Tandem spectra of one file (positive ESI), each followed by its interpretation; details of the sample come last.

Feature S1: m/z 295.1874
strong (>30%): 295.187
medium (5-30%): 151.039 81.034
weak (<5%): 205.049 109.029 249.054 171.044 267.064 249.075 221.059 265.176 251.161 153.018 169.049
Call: Low-mass fragments fit 81.034 C5H5O+. No formula scored well. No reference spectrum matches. Elutes at 199 s.

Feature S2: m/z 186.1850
strong (>30%): 186.185 [C11H24NO+ (precursor)] 116.107 [C6H14NO+ (loss of C5H10)]
medium (5-30%): 145.028 117.033
weak (<5%): 71.086 [C5H11+ (loss of C6H13NO)] 145.101 88.021 158.059 85.029 159.117
Call: C11H24NO+; most likely C11H23NO as [M+H]+. No structure assigned. This scan alone may not settle the call. (p = 0.91). Elutes at 299 s.

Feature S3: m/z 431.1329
strong (>30%): 313.069 351.087 [C20H15O6+ (loss of C2H8O3)] 413.123 [C22H21O8+ (loss of H2O)] 369.099 395.113 [C22H19O7+ (loss of 2 H2O)] 327.085 [C18H15O6+ (loss of C4H8O3)] 301.070 [C16H13O6+ (loss of C6H10O3)] 357.097 [C19H17O7+ (loss of C3H6O2)]
medium (5-30%): 118.086 353.102 [C20H17O6+ (loss of C2H6O3)] 147.044 [C9H7O2+] 336.061 395.977 181.189
Call: Composition C22H23O9+; not identified further. Class: Flavonoids. (p = 1.00). Elutes at 262 s.

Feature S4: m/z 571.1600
strong (>30%): 147.044 [C9H7O2+]
medium (5-30%): 323.091 [C19H15O5+] 221.081 [C12H13O4+] 119.049 [C8H7O+]
Call: Ion formula probably C32H27O10+. (p = 0.79). Elutes at 307 s.

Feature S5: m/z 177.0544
strong (>30%): 145.028 [C9H5O2+ (loss of CH4O)] 177.055 [C10H9O3+ (precursor)] 117.033 [C8H5O+ (loss of C2H4O2)]
medium (5-30%): 159.117 93.070 [C7H9+ (loss of C3O3)] 133.101 149.060 [C9H9O2+ (loss of CO)] 81.070 131.086 121.101 79.054 [C6H7+ (loss of C4H2O3)] 91.054 [C7H7+ (loss of C3H2O3)] 95.086 107.085
Call: C10H9O3+; most likely C10H8O3 as [M+H]+. No structure assigned. (p = 0.90). Elutes at 338 s.

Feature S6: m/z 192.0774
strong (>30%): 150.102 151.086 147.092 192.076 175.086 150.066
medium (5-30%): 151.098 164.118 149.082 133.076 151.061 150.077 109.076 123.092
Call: Precursor loses C2H2O to 150.066. Low-mass fragments fit 133.076 C8H9N2+, 109.076 C6H9N2+. No formula scored well. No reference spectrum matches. Elutes at 705 s.

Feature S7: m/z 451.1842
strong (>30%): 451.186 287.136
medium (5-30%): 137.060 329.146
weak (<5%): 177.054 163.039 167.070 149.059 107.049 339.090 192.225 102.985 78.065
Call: Low-mass fragments fit 137.060 C8H9O2+, 107.049 C7H7O+. No formula scored well. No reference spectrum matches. Elutes at 187 s.

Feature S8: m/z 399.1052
strong (>30%): 399.104 [C19H20NaO8+ (precursor)] 204.039 [C9H9NaO4+•]
medium (5-30%): 201.052 [C10H10NaO3+ (loss of C9H10O5)] 187.036 [C9H8NaO3+] 218.055 [C10H11NaO4+•] 177.054 [C10H9O3+] 371.106 370.096 181.051
weak (<5%): 149.059 [C9H9O2+] 151.038 [C8H7O3+] 292.129
Call: C19H20NaO8+; most likely C19H20O8 as [M+Na]+. No structure assigned. (p = 0.88). Elutes at 220 s.
Possible structures for C19H20O8 [M+Na]+ (probability): COc1cc(C(=O)COc2c(OC)cc(C=O)cc2OC)cc(OC)c1O (in silico) (0.07) | COc1cc(C(=O)C(CO)Oc2c(OC)cc(C=O)cc2OC)ccc1O (in silico) (0.06) | not listed (0.87)

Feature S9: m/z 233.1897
strong (>30%): 121.101 [C9H13+ (loss of C7H12O)] 81.070 [C6H9+ (loss of C10H16O)] 135.117 [C10H15+ (loss of C6H10O)] 95.085 [C7H11+ (loss of C9H14O)] 67.055 [C5H7+ (loss of C11H18O)] 149.132 [C11H17+ (loss of C5H8O)] 93.070 [C7H9+ (loss of C9H16O)] 233.190 [C16H25O+ (precursor)] 107.085 [C8H11+ (loss of C8H14O)] 79.054 [C6H7+ (loss of C10H18O)] 109.101 [C8H13+ (loss of C8H12O)]
medium (5-30%): 151.148 [C11H19+ (loss of C5H6O)] 137.132 [C10H17+ (loss of C6H8O)] 215.143
Call: Composition C16H25O+; not identified further. This scan alone may not settle the call. (p = 0.98). Elutes at 338 s.

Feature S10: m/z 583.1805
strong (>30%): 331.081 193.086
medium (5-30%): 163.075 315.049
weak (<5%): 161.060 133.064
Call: Candidate ion formulas, none certain: C30H31O12+ 0.85. The first would be C30H30O12 as [M+H]+. Under C30H31O12+: fragment formulas: 331.081 C17H15O7+, 315.049 C16H11O7+, 193.086 C11H13O3+, 163.075 C10H11O2+, 161.060 C10H9O2+, 133.064 C9H9O+. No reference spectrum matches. Elutes at 317 s.

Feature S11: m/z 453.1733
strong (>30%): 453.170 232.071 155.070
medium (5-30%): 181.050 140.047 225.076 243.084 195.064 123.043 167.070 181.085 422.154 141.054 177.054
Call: Low-mass fragments fit 155.070 C8H11O3+. No formula scored well. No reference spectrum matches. Elutes at 175 s.

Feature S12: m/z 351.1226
strong (>30%): 319.096 [C20H15O4+ (loss of CH4O)] 351.123 [C21H19O5+ (precursor)]
medium (5-30%): 291.100 333.172 320.102 277.216 276.078 [C18H12O3+•] 81.070 [C6H9+] 67.055 [C5H7+] 290.094 [C19H14O3+•] 273.091 [C19H13O2+ (loss of C2H6O3)] 95.086 [C7H11+] 301.086 [C20H13O3+ (loss of CH6O2)] 93.070 [C7H9+]
Call: Ion formula probably C21H19O5+. (p = 0.71). Elutes at 331 s.

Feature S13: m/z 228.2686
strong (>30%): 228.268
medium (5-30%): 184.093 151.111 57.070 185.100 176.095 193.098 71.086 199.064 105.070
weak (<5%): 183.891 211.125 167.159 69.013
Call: Ion formula probably C15H34N+. Elutes at 362 s.

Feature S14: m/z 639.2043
strong (>30%): 205.047 [C9H10NaO4+] 331.081 [C17H15O7+]
medium (5-30%): 639.202 [C31H36NaO13+ (precursor)] 177.054 [C10H9O3+]
Call: C31H36NaO13+; most likely C31H36O13 as [M+Na]+. No structure assigned. This scan alone may not settle the call. (p = 0.89). Elutes at 195 s.

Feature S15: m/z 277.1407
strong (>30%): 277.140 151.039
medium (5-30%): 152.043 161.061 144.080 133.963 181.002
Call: Ion formula probably C14H22NaO4+. This ion alone may not settle the call. Elutes at 186 s.

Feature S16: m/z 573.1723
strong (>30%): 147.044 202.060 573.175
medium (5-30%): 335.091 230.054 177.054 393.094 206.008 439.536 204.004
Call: No formula scored well. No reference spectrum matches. Elutes at 287 s.

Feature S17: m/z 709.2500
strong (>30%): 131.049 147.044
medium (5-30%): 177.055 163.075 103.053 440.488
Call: Candidate ion formulas, none certain: C37H41O14+ 0.27. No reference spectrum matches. Elutes at 267 s.

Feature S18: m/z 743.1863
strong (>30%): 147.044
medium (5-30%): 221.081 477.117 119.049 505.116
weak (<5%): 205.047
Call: Candidate ion formulas, none certain: C22H40N4O22P+ 0.17. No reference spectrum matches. Elutes at 275 s.

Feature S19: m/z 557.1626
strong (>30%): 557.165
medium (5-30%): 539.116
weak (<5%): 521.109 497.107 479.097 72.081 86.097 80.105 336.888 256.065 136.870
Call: Low-mass fragments fit 86.097 C5H12N+, 72.081 C4H10N+. No formula scored well. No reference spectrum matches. Elutes at 176 s.

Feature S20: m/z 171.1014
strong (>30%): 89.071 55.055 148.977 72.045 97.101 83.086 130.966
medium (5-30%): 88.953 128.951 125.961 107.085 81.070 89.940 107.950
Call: Composition C9H15O3+; not identified further. This ion alone may not settle the call. Elutes at 323 s.

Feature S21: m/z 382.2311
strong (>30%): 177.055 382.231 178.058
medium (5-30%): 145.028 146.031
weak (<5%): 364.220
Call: Candidate ion formulas, none certain: C17H33N3NaO5+ 0.14. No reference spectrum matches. Elutes at 207 s.

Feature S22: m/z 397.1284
strong (>30%): 147.044 [C9H7O2+] 397.129 [C22H21O7+ (precursor)] 365.102 [C21H17O6+ (loss of CH4O)] 177.054 [C10H9O3+]
medium (5-30%): 337.106 [C20H17O5+ (loss of C2H4O2)] 145.028 [C9H5O2+]
weak (<5%): 64.080
Call: C22H21O7+; most likely C22H20O7 as [M+H]+. No structure assigned. (p = 0.74). Elutes at 318 s.

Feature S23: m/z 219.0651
strong (>30%): 147.044 [C9H7O2+ (loss of C3H4O2)] 219.065 [C12H11O4+ (precursor)]
medium (5-30%): 201.164 107.086 145.101 121.101 131.085 [C10H11+ (loss of C2O4)] 119.049 [C8H7O+ (loss of C4H4O3)] 93.070 175.088 95.085 91.054 [C7H7+ (loss of C5H4O4)] 79.054 [C6H7+ (loss of C6H4O4)] 81.070
Call: Ion formula probably C12H11O4+. (p = 0.70). Elutes at 316 s.

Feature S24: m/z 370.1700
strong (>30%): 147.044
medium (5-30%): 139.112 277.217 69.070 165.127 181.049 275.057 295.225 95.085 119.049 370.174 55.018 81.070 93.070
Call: Low-mass fragments fit 165.127 C11H17O+, 139.112 C9H15O+, 95.085 C7H11+, 93.070 C7H9+, 81.070 C6H9+, 69.070 C5H9+, 55.018 C3H3O+. No formula scored well. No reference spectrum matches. Elutes at 339 s.

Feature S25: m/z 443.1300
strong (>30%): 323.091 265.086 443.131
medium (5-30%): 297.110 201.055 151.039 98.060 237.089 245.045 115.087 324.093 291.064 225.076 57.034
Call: Low-mass fragments fit 115.087 C5H11N2O+, 98.060 C5H8NO+, 57.034 C3H5O+. Candidate ion formulas, none certain: C19H19N6O7+ 0.09. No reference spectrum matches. Elutes at 177 s.

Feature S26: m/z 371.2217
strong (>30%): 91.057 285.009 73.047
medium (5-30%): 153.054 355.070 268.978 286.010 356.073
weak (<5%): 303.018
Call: Likely siloxane background ion. (p = 0.95). Elutes at 405 s.

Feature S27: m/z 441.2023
strong (>30%): 177.055 [C10H9O3+]
medium (5-30%): 145.028 [C9H5O2+] 265.154 [C14H21N2O3+ (loss of C10H8O3)] 322.897
Call: [M+H]+ of C24H28N2O6; probably Diferuloyl putrescine, COc1cc(C=CC(=O)NCCCCNC(=O)C=Cc2ccc(O)c(OC)c2)ccc1O or a near isomer. Class: Cinnamic acids and derivatives. (p = 0.89). Elutes at 346 s.
Possible structures for C24H28N2O6 [M+H]+ (probability): Diferuloyl putrescine, COc1cc(C=CC(=O)NCCCCNC(=O)C=Cc2ccc(O)c(OC)c2)ccc1O (0.28) | COc1cc(C=CC(=O)N(CCCCN)C(=O)C=Cc2ccc(O)c(OC)c2)ccc1O (0.05) | not listed (0.67)

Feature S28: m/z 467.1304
strong (>30%): 467.131 [C23H24NaO9+ (precursor)]
medium (5-30%): 177.055 [C10H9O3+]
weak (<5%): 147.044 [C9H7O2+] 251.091 [C13H15O5+] 417.839 400.705 231.751 60.038
Call: C23H24NaO9+; most likely C23H24O9 as [M+Na]+. No structure assigned. This ion alone may not settle the call. (p = 0.77). Elutes at 271 s.

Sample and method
Source given for the study: C57BL/6N
MS platform: Q Exactive
Study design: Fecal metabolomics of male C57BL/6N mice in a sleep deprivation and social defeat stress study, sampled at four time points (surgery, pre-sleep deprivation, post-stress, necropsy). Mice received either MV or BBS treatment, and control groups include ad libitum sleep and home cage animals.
Sample: material: rodent bedding; latitude and longitude as deposited: 42.06 N, 87.67 W; extract: methanol-water (1:1); time: necropsy; method: C18 reverse phase, positive mode, Q Exactive
Dataset: ONR Primary - Stool
Tags: sleep, GNPS, ONR, Stool, Metabolomics
